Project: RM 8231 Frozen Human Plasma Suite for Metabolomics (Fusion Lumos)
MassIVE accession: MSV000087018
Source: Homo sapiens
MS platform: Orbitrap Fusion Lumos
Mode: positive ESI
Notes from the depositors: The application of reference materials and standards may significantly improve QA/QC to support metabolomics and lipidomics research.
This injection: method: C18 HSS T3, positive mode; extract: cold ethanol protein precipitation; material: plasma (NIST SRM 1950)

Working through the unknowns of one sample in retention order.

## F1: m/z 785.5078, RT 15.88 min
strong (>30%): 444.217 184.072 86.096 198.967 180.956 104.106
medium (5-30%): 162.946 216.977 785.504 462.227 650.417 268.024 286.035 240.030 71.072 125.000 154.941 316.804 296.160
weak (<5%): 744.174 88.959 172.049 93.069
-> Low-mass fragments fit 104.106 C5H14NO+, 86.096 C5H12N+. Possible markers: 104.106 (choline). Formula: undetermined. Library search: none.

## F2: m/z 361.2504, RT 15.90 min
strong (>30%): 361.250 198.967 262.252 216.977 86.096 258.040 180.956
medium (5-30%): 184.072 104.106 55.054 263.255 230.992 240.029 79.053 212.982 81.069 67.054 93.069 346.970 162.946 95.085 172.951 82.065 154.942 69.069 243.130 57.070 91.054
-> Low-mass fragments fit 104.106 C5H14NO+, 95.085 C7H11+, 93.069 C7H9+, 91.054 C7H7+, 86.096 C5H12N+, 82.065 C5H8N+, 81.069 C6H9+, 79.053 C6H7+, 69.069 C5H9+, 67.054 C5H7+, 57.070 C4H9+, 55.054 C4H7+. Possible markers: 104.106 (choline). Formula: undetermined. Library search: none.

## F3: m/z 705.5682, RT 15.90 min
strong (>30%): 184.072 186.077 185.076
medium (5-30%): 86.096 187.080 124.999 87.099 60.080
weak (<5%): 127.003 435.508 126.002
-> Low-mass fragments fit 86.096 C5H12N+, 60.080 C3H10N+. Formula: undetermined. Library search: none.

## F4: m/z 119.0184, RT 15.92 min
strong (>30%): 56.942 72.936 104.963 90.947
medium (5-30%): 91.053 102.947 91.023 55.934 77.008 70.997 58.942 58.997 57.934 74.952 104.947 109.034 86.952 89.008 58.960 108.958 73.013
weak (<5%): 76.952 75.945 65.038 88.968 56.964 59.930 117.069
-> Reads as inorganic or metal-containing ion. (p = 0.80)

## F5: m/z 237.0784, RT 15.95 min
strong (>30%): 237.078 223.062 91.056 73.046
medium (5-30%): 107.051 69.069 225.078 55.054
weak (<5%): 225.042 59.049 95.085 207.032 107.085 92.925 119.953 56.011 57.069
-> Reads as siloxane background ion. (p = 0.95)

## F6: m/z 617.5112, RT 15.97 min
strong (>30%): 617.510 [C39H69O5+ precursor] 95.085 [C7H11+] 81.069 [C6H9+] 67.054 [C5H7+] 121.100 [C9H13+] 109.100 [C8H13+] 69.069 [C5H9+] 83.085 [C6H11+] 93.069 [C7H9+] 107.085 [C8H11+] 135.116 [C10H15+]
medium (5-30%): 123.116 [C9H15+] 97.100 [C7H13+] 55.054 [C4H7+] 119.085 [C9H11+] 57.069 [C4H9+] 149.132 [C11H17+] 261.220 [C18H29O+] 79.053 [C6H7+] 599.502 145.100 [C11H13+] 163.148 [C12H19+] 147.116 [C11H15+] 133.100 [C10H13+] 105.069 [C8H9+] 161.132 [C12H17+] 289.251 [C20H33O+] 151.147 [C11H19+]
-> Best ion formula, uncertain: C39H69O5+.

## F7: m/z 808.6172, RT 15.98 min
strong (>30%): 184.072 [C5H15NO4P+]
medium (5-30%): 86.096 [C5H12N+] 146.981 124.999 [C2H6O4P+] 625.518
-> Best ion formula, uncertain: C47H87NO7P+.

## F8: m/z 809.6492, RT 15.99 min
strong (>30%): 184.072 [C5H15NO4P+]
medium (5-30%): 86.096 [C5H12N+] 146.981 124.999 [C2H6O4P+] 185.076
weak (<5%): 60.080
-> Probably SM 42:4;O2, C47H89N2O6P, as [M+H]+. This ion alone may not settle the call. (p = 0.86)
